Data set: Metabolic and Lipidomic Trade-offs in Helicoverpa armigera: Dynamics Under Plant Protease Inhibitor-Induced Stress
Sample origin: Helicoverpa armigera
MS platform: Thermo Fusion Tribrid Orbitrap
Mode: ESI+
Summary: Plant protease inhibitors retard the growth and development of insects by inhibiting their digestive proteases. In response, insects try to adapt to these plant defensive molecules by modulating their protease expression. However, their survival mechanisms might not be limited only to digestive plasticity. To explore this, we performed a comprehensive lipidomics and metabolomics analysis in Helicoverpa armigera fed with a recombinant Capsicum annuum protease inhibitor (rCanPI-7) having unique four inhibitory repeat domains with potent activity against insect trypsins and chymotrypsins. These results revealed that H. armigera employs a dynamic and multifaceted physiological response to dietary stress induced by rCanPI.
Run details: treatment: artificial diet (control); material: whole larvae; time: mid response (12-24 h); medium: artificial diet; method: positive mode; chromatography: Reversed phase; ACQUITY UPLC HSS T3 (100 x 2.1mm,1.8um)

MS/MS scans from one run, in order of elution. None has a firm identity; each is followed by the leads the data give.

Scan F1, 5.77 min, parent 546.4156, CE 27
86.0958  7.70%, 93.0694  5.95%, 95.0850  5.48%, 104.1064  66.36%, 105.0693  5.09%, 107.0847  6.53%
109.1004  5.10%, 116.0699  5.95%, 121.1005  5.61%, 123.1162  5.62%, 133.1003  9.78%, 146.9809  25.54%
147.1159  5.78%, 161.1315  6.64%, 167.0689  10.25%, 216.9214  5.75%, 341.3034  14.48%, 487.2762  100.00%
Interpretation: Small ions: 161.1315 C12H17+, 147.1159 C11H15+, 133.1003 C10H13+, 123.1162 C9H15+, 121.1005 C9H13+, 116.0699 C5H10NO2+, 109.1004 C8H13+, 107.0847 C8H11+, 105.0693 C8H9+, 104.1064 C5H14NO+, 95.0850 C7H11+, 93.0694 C7H9+, 86.0958 C5H12N+. No confident formula. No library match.

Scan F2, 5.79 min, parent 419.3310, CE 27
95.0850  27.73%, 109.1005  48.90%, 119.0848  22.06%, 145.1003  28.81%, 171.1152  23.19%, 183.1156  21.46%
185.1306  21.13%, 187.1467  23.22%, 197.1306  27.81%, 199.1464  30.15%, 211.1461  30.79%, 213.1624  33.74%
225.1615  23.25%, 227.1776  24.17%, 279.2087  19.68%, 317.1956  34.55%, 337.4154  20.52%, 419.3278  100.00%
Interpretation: Tentative composition C30H43O+. Confidence 0.56.
Peak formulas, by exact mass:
95.0850 C7H11+
109.1005 C8H13+
119.0848 C9H11+
145.1003 C11H13+
171.1152 C13H15+
183.1156 C14H15+
185.1306 C14H17+
187.1467 C14H19+
197.1306 C15H17+
199.1464 C15H19+
211.1461 C16H19+
213.1624 C16H21+
227.1776 C17H23+
279.2087 C21H27+
419.3278 C30H43O+ (precursor)

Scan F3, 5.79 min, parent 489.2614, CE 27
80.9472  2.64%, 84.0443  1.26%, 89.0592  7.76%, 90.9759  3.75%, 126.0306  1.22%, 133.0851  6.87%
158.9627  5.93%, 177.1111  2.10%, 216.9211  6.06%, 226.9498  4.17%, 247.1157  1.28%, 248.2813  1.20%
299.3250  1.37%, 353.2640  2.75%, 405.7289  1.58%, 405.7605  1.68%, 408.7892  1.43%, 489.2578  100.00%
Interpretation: Small ions: 133.0851 C6H13O3+, 89.0592 C4H9O2+, 84.0443 C4H6NO+. No confident formula. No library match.
